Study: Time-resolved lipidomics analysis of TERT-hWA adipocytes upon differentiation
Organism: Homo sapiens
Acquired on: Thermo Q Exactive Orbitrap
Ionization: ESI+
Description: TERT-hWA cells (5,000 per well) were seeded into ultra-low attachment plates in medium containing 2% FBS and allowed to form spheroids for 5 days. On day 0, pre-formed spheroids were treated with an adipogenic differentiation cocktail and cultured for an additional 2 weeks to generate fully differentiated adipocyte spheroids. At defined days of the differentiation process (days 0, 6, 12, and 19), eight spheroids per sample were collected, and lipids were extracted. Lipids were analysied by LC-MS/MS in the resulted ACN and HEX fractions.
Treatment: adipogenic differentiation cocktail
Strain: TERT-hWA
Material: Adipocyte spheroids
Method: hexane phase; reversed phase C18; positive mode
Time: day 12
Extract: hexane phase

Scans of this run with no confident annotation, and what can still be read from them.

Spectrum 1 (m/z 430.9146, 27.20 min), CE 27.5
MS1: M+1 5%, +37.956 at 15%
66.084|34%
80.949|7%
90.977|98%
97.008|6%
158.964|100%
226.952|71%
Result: Probably not a sample metabolite as such: salt cluster ion, C6H6O12Na7+.

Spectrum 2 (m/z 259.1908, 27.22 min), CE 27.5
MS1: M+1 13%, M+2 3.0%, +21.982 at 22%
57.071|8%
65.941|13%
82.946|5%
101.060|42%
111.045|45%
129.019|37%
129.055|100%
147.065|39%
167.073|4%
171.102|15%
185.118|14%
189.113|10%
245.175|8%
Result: C14H27O4+; most likely C14H26O4 as [M+H]+. No structure assigned. Class: Fatty Acyls.
Chance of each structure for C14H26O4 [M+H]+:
- Diisobutyl adipate, CC(C)COC(=O)CCCCC(=O)OCC(C)C: 30%
- dibutyladipate, CCCCOC(=O)CCCCC(=O)OCCCC: 21%
- none of these: 49%
Fragment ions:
- 245.175: C13H25O4+ loss of CH2
- 189.113: C9H17O4+ loss of C5H10
- 185.118: C10H17O3+ loss of C4H10O
- 171.102: C9H15O3+ loss of C5H12O
- 147.065: C6H11O4+
- 129.055: C6H9O3+
- 111.045: C6H7O2+
- 101.060: C5H9O2+
- 57.071: C4H9+

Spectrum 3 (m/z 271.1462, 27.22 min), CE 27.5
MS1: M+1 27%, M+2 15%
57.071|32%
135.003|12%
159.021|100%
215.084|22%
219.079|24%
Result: C14H24O3P+; most likely C14H23O3P as [M+H]+. No structure assigned. Class: Benzene and substituted derivatives. This scan alone may not settle the call.
Chance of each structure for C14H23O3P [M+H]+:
- (2,4-ditert-butylphenyl) dihydrogen phosphite, CC(C)(C)c1ccc(OP(O)O)c(C(C)(C)C)c1: 29%
- none of these: 71%
Fragment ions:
- 215.084: C10H16O3P+ loss of C4H8
- 159.021: C6H8O3P+
- 57.071: C4H9+

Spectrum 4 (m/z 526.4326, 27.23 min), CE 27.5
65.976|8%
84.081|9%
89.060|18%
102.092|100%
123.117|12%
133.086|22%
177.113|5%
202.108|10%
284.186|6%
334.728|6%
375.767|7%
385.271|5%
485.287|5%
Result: Composition C27H60NO8+; not identified further. Class: Organooxygen compounds. This scan alone may not settle the call. The spectrum may be mixed.
Fragment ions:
- 284.186: C15H26NO4+
- 202.108: C9H16NO4+
- 123.117: C9H15+

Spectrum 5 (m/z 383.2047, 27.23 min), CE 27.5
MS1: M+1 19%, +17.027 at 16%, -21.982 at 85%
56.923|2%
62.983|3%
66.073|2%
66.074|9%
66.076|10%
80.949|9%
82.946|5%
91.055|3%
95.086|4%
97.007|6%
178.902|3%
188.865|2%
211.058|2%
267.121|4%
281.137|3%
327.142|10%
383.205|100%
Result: [M+Na]+ of C18H32O7; probably Tributyl citrate, CCCCOC(=O)CC(O)(CC(=O)OCCCC)C(=O)OCCCC or a near isomer.

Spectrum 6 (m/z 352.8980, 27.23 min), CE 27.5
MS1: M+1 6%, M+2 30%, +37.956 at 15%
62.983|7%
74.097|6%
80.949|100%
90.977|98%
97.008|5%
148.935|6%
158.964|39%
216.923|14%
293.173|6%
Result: Reads as inorganic or metal-containing ion.

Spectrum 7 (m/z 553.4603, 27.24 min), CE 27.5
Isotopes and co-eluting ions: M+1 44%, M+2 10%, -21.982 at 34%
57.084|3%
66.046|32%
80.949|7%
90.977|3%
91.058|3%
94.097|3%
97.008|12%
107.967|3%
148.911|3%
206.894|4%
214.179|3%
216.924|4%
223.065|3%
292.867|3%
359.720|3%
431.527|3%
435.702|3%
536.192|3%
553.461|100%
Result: Composition C35H62NaO3+; not identified further. Another ion of the same compound would help confirm this.

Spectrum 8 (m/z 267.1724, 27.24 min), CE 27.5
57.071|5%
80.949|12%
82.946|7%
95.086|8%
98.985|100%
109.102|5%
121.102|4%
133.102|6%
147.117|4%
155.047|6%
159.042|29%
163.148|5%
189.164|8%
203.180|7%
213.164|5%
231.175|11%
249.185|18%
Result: Tentatively Tributyl phosphate, CCCCOP(=O)(OCCCC)OCCCC (C12H27O4P, [M+H]+). Class: Organic phosphoric acids and derivatives. The spectrum may be mixed.
Chance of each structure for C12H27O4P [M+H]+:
- Tributyl phosphate, CCCCOP(=O)(OCCCC)OCCCC: 58%
- Triisobutyl phosphate, CC(C)COP(=O)(OCC(C)C)OCC(C)C: 7%
- none of these: 35%
Fragment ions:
- 163.148: C12H19+
- 155.047: C4H12O4P+
- 147.117: C11H15+
- 133.102: C10H13+
- 121.102: C9H13+
- 109.102: C8H13+
- 98.985: H4O4P+
- 95.086: C7H11+
- 57.071: C4H9+

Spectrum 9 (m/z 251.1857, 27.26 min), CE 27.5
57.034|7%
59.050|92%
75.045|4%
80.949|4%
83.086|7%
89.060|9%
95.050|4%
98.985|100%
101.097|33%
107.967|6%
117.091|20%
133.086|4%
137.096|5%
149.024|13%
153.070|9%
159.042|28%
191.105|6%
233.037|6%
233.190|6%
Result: C12H27O5+; most likely C12H26O5 as [M+H]+. No structure assigned. Class: Organooxygen compounds. The spectrum may be mixed.
Chance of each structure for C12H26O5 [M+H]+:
- Tetrapropylene glycol, CC(O)COC(C)COC(C)COC(C)CO: 31%
- 1-[2-[2-(2-hydroxypropoxy)propoxy]propoxy]propan-2-ol, CC(O)COCC(C)OCC(C)OCC(C)O: 6%
- 3-[3-[3-(3-hydroxypropoxy)propoxy]propoxy]propan-1-ol, OCCCOCCCOCCCOCCCO: 5%
- CC(O)COC(C)COCC(C)OCC(C)O: 3%
- none of these: 55%
Fragment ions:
- 137.096: C9H13O+
- 133.086: C6H13O3+
- 117.091: C6H13O2+
- 101.097: C6H13O+
- 95.050: C6H7O+
- 89.060: C4H9O2+
- 83.086: C6H11+
- 75.045: C3H7O2+
- 59.050: C3H7O+
- 57.034: C3H5O+

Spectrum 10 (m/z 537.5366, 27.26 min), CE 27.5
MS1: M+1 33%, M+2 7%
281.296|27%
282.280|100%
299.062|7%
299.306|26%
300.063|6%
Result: [M+H]+ of C34H68N2O2; probably N-[2-(hexadecanoylamino)ethyl]hexadecanamide, CCCCCCCCCCCCCCCC(=O)NCCNC(=O)CCCCCCCCCCCCCCC or a near isomer. Class: Fatty Acyls.
Chance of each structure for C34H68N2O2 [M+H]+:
- N-[2-(hexadecanoylamino)ethyl]hexadecanamide, CCCCCCCCCCCCCCCC(=O)NCCNC(=O)CCCCCCCCCCCCCCC: 73%
- 2-hexyl-N-[2-(2-hexyldecanoylamino)ethyl]decanamide, CCCCCCCCC(CCCCCC)C(=O)NCCNC(=O)C(CCCCCC)CCCCCCCC: 4%
- none of these: 23%
Fragment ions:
- 299.306: C18H39N2O+
- 282.280: C18H36NO+
- 281.296: C18H37N2+

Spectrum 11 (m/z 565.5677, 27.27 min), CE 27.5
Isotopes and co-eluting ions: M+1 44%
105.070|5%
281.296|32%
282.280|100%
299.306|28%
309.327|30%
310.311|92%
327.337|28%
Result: [M+H]+ of C36H72N2O2; probably N-[2-(hexadecanoylamino)ethyl]octadecanamide, CCCCCCCCCCCCCCCCCC(=O)NCCNC(=O)CCCCCCCCCCCCCCC or a near isomer. Class: Fatty Acyls.
Chance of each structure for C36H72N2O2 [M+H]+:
- N-[2-(hexadecanoylamino)ethyl]octadecanamide, CCCCCCCCCCCCCCCCCC(=O)NCCNC(=O)CCCCCCCCCCCCCCC: 73%
- none of these: 27%
Fragment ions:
- 327.337: C20H43N2O+
- 310.311: C20H40NO+
- 309.327: C20H41N2+
- 299.306: C18H39N2O+
- 282.280: C18H36NO+
- 281.296: C18H37N2+
- 105.070: C8H9+

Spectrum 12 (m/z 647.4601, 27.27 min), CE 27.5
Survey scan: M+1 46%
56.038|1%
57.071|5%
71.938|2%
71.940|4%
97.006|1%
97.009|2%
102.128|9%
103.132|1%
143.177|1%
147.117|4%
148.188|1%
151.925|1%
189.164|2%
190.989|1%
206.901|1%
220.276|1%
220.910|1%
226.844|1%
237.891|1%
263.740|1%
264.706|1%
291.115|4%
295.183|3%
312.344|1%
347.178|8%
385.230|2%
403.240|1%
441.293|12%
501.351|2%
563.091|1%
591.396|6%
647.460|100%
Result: Tentatively Irgafos 168, CC(C)(C)c1ccc(OP(Oc2ccc(C(C)(C)C)cc2C(C)(C)C)Oc2ccc(C(C)(C)C)cc2C(C)(C)C)c(C(C)(C)C)c1 or a related isomer (C42H63O3P, [M+H]+). Class: Benzene and substituted derivatives.
Chance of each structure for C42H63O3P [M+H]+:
- Irgafos 168, CC(C)(C)c1ccc(OP(Oc2ccc(C(C)(C)C)cc2C(C)(C)C)Oc2ccc(C(C)(C)C)cc2C(C)(C)C)c(C(C)(C)C)c1: 44%
- tris(3,5-ditert-butylphenyl) phosphite, CC(C)(C)c1cc(OP(Oc2cc(C(C)(C)C)cc(C(C)(C)C)c2)Oc2cc(C(C)(C)C)cc(C(C)(C)C)c2)cc(C(C)(C)C)c1: 4%
- none of these: 52%
Fragment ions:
- 647.460: C42H64O3P+ precursor
- 591.396: C38H56O3P+ loss of C4H8
- 501.351: C31H50O3P+
- 403.240: C24H36O3P+
- 347.178: C20H28O3P+
- 291.115: C16H20O3P+
- 189.164: C14H21+
- 147.117: C11H15+
- 97.006: CH6O3P+
- 57.071: C4H9+

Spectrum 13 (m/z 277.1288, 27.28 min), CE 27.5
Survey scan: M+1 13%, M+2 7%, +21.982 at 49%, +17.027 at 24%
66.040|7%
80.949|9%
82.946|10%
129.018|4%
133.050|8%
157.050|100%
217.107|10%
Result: Likely Triethyl citrate, CCOC(=O)CC(O)(CC(=O)OCC)C(=O)OCC (C12H20O7, [M+H]+). Class: Carboxylic acids and derivatives.
Chance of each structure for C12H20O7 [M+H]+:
- Triethyl citrate, CCOC(=O)CC(O)(CC(=O)OCC)C(=O)OCC: 88%
- none of these: 12%
Fragment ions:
- 217.107: C10H17O5+ loss of C2H4O2
- 157.050: C7H9O4+
- 133.050: C5H9O4+
- 129.018: C5H5O4+

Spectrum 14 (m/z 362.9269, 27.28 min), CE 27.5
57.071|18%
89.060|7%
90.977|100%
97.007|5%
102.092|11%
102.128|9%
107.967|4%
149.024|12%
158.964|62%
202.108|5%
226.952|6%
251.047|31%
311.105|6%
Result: Probably not a sample metabolite as such: salt cluster ion, C5H5O10Na6+. The spectrum may be mixed.

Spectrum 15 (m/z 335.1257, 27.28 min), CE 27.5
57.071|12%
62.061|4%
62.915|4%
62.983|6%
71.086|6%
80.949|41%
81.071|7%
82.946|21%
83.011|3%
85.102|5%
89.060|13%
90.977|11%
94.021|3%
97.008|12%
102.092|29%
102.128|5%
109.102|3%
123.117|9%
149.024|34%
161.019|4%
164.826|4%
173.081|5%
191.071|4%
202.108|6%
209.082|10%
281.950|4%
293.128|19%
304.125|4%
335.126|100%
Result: Composition C19H20NaO4+; not identified further. Another ion of the same compound would help confirm this. The spectrum may be mixed.
